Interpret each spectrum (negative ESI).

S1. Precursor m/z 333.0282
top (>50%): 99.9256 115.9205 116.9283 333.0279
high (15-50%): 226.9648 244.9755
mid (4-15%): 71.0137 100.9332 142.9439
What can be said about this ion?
Likely inorganic or metal-containing ion. Estimated probability 0.65.

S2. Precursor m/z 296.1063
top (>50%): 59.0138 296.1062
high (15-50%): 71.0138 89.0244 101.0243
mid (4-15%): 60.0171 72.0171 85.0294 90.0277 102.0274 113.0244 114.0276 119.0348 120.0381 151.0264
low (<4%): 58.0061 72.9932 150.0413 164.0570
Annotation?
C11H19O9-; most likely C11H20O9 as [M-H]-. No structure assigned. What was isolated is the M+1 isotope of that ion. Estimated probability 0.92.

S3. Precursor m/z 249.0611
top (>50%): 135.0448 [C8H7O2-]
high (15-50%): 71.0135 [C3H3O2-] 133.0136 [C4H5O5-] 133.0498 [C5H9O4-] 231.0863
mid (4-15%): 71.8759 123.0813 165.1642
What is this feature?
Ion formula probably C9H13O8-. Estimated probability 0.87.

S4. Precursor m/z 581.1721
top (>50%): 123.0447 [C7H7O2-] 373.1137 [C16H21O10-]
high (15-50%): 149.0604 [C9H9O2-] 211.0605 [C10H11O5-]
mid (4-15%): 59.0138 [C2H3O2-] 71.0137 [C3H3O2-] 87.0088 [C3H3O3-] 93.0342 [C6H5O-] 103.8971 167.0707 [C9H11O3-] 191.0560 [C7H11O6-] 297.9341
What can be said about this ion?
Ion formula probably C23H33O17-. Estimated probability 0.70.

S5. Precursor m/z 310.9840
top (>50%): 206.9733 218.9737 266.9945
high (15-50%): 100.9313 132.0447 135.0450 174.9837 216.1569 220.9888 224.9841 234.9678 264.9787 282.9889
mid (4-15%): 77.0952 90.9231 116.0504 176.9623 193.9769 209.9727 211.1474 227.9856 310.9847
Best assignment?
Neutral losses: CO to 282.9889, CO2 to 266.9945, CH2O2 to 264.9787, C3H2O3 to 224.9841.

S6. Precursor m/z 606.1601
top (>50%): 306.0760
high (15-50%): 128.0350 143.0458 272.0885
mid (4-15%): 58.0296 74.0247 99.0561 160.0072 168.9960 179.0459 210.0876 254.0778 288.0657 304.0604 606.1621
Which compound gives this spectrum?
Low-mass fragments fit 143.0458 C5H7N2O3-, 128.0350 C5H6NO3-, 99.0561 C4H7N2O-, 74.0247 C2H4NO2-.

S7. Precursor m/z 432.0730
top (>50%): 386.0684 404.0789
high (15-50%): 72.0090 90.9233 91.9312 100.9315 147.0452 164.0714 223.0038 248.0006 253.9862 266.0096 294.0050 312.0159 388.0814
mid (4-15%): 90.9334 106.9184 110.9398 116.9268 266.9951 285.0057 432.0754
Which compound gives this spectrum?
Neutral losses: CO to 404.0789, CH2O2 to 386.0684. Low-mass fragments fit 72.0090 C2H2NO2-.

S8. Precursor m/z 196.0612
top (>50%): 116.9285 124.0165 [C6H4O3-•] 134.0243 [C7H4NO2- loss of C2H6O2]
high (15-50%): 106.0297 [C6H4NO- loss of C3H6O3] 118.0300 [C7H4NO- loss of C2H6O3] 123.0086 146.0242 152.0347 [C7H6NO3- loss of C2H4O] 164.0349 [C8H6NO3- loss of CH4O] 166.0504 [C8H8NO3- loss of CH2O]
mid (4-15%): 52.8943 109.0287 [C6H5O2- loss of C3H5NO2] 138.0203 [C6H4NO3- loss of C3H6O] 182.1441
What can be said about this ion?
C9H10NO4-; most likely C9H11NO4 as [M-H]-. No structure assigned. Estimated probability 0.86.

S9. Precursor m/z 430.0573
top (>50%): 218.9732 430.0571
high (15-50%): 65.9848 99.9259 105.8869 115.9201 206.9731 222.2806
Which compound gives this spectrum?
Likely inorganic or metal-containing ion. Estimated probability 0.65.

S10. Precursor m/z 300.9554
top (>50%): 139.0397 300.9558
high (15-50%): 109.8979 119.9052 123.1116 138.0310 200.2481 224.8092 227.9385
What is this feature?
Unknown.

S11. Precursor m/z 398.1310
top (>50%): 176.0574 [C7H6N5O-]
high (15-50%): 115.9205 134.0472 [C5H4N5-] 135.0454 [C8H7O2-] 148.0627 [C6H6N5-] 149.0469 [C6H5N4O-] 266.0883 308.0996 [C12H14N5O5- loss of C3H6O3]
mid (4-15%): 78.9805 99.9254 100.0038 [C3H2NO3-] 116.9283 133.0385 192.0756 221.1191 236.0562 [C11H10NO5-] 336.0363 352.0200 359.0821
Identity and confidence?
Ion formula probably C15H20N5O8-. Estimated probability 0.80.
Possible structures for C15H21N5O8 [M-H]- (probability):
- Nc1ncnc2c1ncn2C1OC(CO)C(O)C1OC1OC(CO)C(O)C1O, p=0.11
- something else, p=0.89

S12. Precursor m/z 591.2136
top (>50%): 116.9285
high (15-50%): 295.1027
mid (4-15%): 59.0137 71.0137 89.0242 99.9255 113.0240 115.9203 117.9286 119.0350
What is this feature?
Low-mass fragments fit 113.0240 C5H5O3-, 89.0242 C3H5O3-, 71.0137 C3H3O2-, 59.0137 C2H3O2-.

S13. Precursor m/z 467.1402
top (>50%): 85.0295 [C4H5O2-] 97.0296 [C5H5O2-] 113.0243 [C5H5O3-] 467.1373 [precursor]
high (15-50%): 71.0139 [C3H3O2-] 90.8589 116.9281 141.0629 161.0447 [C6H9O5-] 180.8657 303.8297 326.3333
Identity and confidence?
Ion formula probably C18H27O14-. Estimated probability 0.76.

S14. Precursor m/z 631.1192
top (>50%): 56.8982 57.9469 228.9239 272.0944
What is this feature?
Likely inorganic or metal-containing ion. Estimated probability 0.65.

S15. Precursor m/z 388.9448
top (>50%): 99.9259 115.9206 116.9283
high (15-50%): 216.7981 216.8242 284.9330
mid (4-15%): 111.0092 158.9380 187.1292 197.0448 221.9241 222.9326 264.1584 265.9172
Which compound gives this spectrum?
Likely inorganic or metal-containing ion. Estimated probability 0.65.

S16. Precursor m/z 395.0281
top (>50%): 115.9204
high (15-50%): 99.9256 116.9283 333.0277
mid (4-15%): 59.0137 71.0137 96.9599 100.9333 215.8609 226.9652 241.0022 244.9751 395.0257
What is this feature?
Low-mass fragments fit 71.0137 C3H3O2-, 59.0137 C2H3O2-.

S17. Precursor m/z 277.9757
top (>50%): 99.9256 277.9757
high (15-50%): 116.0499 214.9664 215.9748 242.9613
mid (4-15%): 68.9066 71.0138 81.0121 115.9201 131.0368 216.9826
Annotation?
Likely inorganic or metal-containing ion. Estimated probability 0.65.

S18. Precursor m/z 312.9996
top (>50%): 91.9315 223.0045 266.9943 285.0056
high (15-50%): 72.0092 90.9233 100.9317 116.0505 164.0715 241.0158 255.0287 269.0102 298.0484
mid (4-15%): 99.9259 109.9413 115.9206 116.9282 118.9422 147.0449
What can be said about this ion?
Neutral losses: CO to 285.0056, CO2 to 269.0102, CH2O2 to 266.9943. Low-mass fragments fit 72.0092 C2H2NO2-.

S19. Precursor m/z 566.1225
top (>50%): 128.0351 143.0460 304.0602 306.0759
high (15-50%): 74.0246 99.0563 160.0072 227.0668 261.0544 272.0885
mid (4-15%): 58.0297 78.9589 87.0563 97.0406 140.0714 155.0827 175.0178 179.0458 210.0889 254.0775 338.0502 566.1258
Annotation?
Low-mass fragments fit 155.0827 C7H11N2O2-, 143.0460 C5H7N2O3-, 140.0714 C7H10NO2-, 128.0351 C5H6NO3-, 99.0563 C4H7N2O-, 97.0406 C4H5N2O-, 87.0563 C3H7N2O-, 74.0246 C2H4NO2-, 58.0297 C2H4NO-. Tentative formulas, best first: C27H24N3O9S- (96% of fragment height).

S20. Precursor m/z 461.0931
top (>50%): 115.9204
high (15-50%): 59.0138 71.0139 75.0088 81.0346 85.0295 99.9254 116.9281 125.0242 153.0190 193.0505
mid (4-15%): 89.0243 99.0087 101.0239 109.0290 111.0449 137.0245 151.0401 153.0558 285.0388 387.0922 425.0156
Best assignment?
Neutral losses: C2H2O3 to 387.0922. Low-mass fragments fit 153.0558 C8H9O3-, 125.0242 C6H5O3-, 111.0449 C6H7O2-, 109.0290 C6H5O2-, 101.0239 C4H5O3-, 99.0087 C4H3O3-, 89.0243 C3H5O3-, 85.0295 C4H5O2-, 81.0346 C5H5O-, 75.0088 C2H3O3-, 71.0139 C3H3O2-, 59.0138 C2H3O2-.

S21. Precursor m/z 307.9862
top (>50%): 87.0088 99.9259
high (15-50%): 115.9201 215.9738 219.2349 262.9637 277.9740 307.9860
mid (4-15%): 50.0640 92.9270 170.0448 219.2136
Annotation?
Neutral losses: CH3NO to 262.9637. Low-mass fragments fit 87.0088 C3H3O3-.

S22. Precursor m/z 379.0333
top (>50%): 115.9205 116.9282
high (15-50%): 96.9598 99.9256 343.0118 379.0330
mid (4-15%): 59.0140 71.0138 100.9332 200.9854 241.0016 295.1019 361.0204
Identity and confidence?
Likely inorganic or metal-containing ion. Estimated probability 0.65.
